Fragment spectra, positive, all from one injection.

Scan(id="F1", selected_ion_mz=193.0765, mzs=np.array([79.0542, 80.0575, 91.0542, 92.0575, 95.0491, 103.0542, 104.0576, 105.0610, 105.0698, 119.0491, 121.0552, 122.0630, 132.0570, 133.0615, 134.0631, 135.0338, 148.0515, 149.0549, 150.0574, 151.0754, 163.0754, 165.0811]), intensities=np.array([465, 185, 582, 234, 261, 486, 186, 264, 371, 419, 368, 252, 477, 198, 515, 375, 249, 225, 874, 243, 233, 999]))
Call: Ion formula probably C11H11O3+. What was isolated is the M+2 isotope of that ion. Retention time: 7.9 min.

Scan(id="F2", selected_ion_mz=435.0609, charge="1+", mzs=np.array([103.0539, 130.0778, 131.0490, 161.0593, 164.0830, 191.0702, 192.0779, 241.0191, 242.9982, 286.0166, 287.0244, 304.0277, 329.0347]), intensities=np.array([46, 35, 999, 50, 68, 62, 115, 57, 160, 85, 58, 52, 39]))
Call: Candidate ion formulas, none certain: C17H15N4O8S+ (94% of fragment height). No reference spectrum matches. Retention time: 8.0 min.

Scan(id="F3", selected_ion_mz=401.2072, charge="1+", mzs=np.array([121.0645, 145.0283, 151.0752, 177.0546, 356.1501]), intensities=np.array([216, 150, 40, 999, 32]), ann=["C8H9O+", "C9H5O2+", "", "C10H9O3+", ""])
Call: Ion formula probably C22H29N2O5+. Retention time: 7.5 min.

Scan(id="F4", selected_ion_mz=484.2329, charge="1+", mzs=np.array([69.0701, 84.0809, 112.0762, 245.0828, 330.1727, 410.0822]), intensities=np.array([221, 38, 999, 118, 246, 42]), ann=["C5H9+", "", "C6H10NO+", "C17H11NO+•", "", ""])
Call: Likely formula C27H33NO7 ([M+H]+, ion C27H34NO7+). Retention time: 7.8 min.

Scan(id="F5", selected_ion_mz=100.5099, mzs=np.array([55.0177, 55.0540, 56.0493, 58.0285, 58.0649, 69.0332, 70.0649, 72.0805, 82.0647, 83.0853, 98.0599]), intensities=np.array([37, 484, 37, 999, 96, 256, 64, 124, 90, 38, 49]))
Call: No formula scored well. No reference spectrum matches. Retention time: 7.6 min.

Scan(id="F6", selected_ion_mz=340.1153, charge="1+", mzs=np.array([61.9724, 98.0598, 120.0419, 144.9853, 161.1237, 201.0907, 215.1080, 221.0814, 225.0908, 241.2828, 243.1024, 315.9174, 340.1182]), intensities=np.array([31, 999, 186, 36, 37, 281, 36, 85, 84, 44, 43, 37, 50]), ann=["", "C5H8NO+", "C5H7NNaO+", "", "", "C13H13O2+", "", "C12H13O4+", "C15H13O2+", "", "", "", "C17H19NNaO5+ (precursor)"])
Call: Likely Piperlongumine, COc1cc(C=CC(=O)N2CCC=CC2=O)cc(OC)c1OC (C17H19NO5, [M+Na]+). Class: Cinnamic acids and derivatives. Another ion of the same compound would help confirm this. Retention time: 7.4 min.

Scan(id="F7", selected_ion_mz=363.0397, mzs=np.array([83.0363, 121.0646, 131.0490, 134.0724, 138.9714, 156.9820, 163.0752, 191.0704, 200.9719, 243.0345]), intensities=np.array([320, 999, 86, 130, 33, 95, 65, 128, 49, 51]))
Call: Candidate ion formulas, none certain: C14H11N4O6S+ (96% of fragment height). Top candidate: [M+H]+ of C14H10N4O6S. If C14H11N4O6S+: fragment formulas: 191.0704 C11H11O3+, 131.0490 C9H7O+. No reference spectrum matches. Retention time: 7.9 min.

Scan(id="F8", selected_ion_mz=306.1699, mzs=np.array([69.0696, 84.0805, 112.0754, 178.0624, 191.0336, 206.0571, 221.0807]), intensities=np.array([131, 74, 204, 44, 53, 616, 999]), ann=["C5H9+", "C5H10N+", "C6H10NO+", "", "C10H7O4+", "C11H10O4+•", "C12H13O4+ (C5H11N lost)"])
Call: Tentatively 1-piperidin-1-yl-3-(3,4,5-trimethoxyphenyl)prop-2-en-1-one, COc1cc(C=CC(=O)N2CCCCC2)cc(OC)c1OC (C17H23NO4, [M+H]+). Class: Cinnamic acids and derivatives. Retention time: 7.9 min.
Chance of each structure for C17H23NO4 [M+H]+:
1-piperidin-1-yl-3-(3,4,5-trimethoxyphenyl)prop-2-en-1-one, COc1cc(C=CC(=O)N2CCCCC2)cc(OC)c1OC, p=0.66
not listed, p=0.34

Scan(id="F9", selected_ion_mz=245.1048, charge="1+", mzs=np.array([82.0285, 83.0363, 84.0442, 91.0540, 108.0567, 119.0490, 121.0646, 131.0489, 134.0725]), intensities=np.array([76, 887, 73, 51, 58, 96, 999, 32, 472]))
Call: By mass alone: 121.0646 C8H9O+, 91.0540 C7H7+, 84.0442 C4H6NO+, 82.0285 C4H4NO+. Candidate ion formulas, none certain: C11H18ClN2O2+ (98% of fragment height). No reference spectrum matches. Retention time: 7.8 min.

Scan(id="F10", selected_ion_mz=408.1649, charge="1+", mzs=np.array([162.0674, 190.0623, 191.0337, 193.0858, 206.0573, 221.0809]), intensities=np.array([31, 206, 43, 178, 74, 999]), ann=["", "C11H10O3+•", "C10H7O4+", "C11H13O3+", "", "C12H13O4+"])
Call: Ion formula probably C20H26NO8+. Retention time: 7.6 min.

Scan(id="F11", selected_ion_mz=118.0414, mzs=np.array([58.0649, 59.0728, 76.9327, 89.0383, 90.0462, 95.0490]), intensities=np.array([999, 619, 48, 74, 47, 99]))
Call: By mass alone: 89.0383 C7H5+, 58.0649 C3H8N+. No formula scored well. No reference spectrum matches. Retention time: 8.1 min.

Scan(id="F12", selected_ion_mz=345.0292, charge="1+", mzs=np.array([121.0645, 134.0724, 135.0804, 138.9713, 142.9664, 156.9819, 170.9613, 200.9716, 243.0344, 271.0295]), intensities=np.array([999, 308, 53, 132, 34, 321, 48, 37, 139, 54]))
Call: By mass alone: 135.0804 C9H11O+, 121.0645 C8H9O+. No formula scored well. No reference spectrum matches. Retention time: 7.4 min.

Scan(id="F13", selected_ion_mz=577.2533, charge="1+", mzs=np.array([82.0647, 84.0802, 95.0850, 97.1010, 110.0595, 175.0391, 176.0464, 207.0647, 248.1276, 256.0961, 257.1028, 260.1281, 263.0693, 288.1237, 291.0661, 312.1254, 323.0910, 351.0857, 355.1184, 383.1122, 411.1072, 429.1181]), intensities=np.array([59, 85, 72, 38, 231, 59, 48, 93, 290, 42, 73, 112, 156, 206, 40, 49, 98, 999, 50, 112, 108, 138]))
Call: By mass alone: 110.0595 C6H8NO+, 95.0850 C7H11+, 84.0802 C5H10N+, 82.0647 C5H8N+. No formula scored well. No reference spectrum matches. Retention time: 7.6 min.

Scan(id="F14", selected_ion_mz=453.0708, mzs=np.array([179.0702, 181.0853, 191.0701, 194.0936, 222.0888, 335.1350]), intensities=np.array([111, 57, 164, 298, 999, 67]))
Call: Candidate ion formulas, none certain: C17H17N4O9S+ (83% of fragment height). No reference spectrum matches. Retention time: 8.1 min.

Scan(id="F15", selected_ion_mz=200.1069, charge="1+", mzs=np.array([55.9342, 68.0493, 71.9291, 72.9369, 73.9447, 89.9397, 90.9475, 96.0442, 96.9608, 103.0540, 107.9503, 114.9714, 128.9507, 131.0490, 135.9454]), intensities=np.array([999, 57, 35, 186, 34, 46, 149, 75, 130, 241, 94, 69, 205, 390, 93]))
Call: The ion is C13H14NO+. Much of the strong signal is not assigned to this ion. Retention time: 7.5 min.

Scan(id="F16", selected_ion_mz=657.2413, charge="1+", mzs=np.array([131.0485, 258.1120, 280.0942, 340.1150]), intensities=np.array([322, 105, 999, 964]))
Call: Candidate ion formulas, none certain: C34H38N2NaO10+ (87% of fragment height). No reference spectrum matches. Retention time: 8.0 min.

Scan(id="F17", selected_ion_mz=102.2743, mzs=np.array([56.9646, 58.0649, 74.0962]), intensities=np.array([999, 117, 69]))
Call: No formula scored well. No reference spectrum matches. Retention time: 8.1 min.

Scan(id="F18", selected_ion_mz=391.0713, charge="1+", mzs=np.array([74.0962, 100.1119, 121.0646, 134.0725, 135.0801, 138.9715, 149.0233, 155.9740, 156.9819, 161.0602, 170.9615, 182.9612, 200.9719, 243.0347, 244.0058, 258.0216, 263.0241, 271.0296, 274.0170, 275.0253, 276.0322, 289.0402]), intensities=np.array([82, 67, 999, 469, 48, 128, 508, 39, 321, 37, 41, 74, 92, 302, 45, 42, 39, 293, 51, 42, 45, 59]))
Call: By mass alone: 121.0646 C8H9O+, 100.1119 C6H14N+, 74.0962 C4H12N+. Candidate ion formulas, none certain: C16H15N4O6S+ (95% of fragment height). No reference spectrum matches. Retention time: 7.4 min.

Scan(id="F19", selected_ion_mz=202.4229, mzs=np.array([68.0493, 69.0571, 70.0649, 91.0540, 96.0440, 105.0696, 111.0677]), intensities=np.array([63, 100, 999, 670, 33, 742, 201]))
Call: No formula scored well. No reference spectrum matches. Retention time: 8.0 min.

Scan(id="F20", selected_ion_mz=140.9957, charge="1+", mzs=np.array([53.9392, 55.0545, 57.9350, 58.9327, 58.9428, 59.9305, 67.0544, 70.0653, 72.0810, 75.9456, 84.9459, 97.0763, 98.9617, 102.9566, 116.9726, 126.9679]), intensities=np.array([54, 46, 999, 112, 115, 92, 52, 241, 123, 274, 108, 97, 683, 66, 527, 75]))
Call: Likely inorganic or metal-containing ion. Retention time: 7.6 min.

Scan(id="F21", selected_ion_mz=551.3113, charge="1+", mzs=np.array([95.0852, 106.0359, 109.1010, 133.0638, 150.0540, 152.0708, 161.0597, 162.0624, 191.0703, 221.0814, 276.1602, 322.0133, 440.3587, 523.1066]), intensities=np.array([99, 39, 34, 37, 45, 97, 999, 70, 438, 107, 417, 277, 40, 35]), ann=["C7H11+", "", "", "", "C8H8NO2+", "C8H10NO2+", "C10H9O2+", "", "C11H11O3+", "C12H13O4+", "", "", "", ""])
Call: Likely formula C16H21NO3 ([2M+H]+, ion C32H43N2O6+). Another ion of the same compound would help confirm this. Retention time: 8.0 min.

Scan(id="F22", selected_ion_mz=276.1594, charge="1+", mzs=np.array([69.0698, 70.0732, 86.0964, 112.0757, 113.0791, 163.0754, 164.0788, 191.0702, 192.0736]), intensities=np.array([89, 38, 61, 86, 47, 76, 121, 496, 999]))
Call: Ion formula probably C16H22NO3+. Much of the strong signal is not assigned to this ion. Retention time: 8.0 min.

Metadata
Sample origin: Piper
Mass spectrometer: Orbitrap ID-X
Preparation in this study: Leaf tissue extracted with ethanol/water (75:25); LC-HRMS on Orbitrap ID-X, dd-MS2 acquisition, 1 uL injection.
Sample metadata: method: LC-HRMS Orbitrap ID-X, dd-MS2, 1 uL injection; extract: ethanol/water 75:25; material: leaf
Title: Piper Plants LC-HRMS Screening
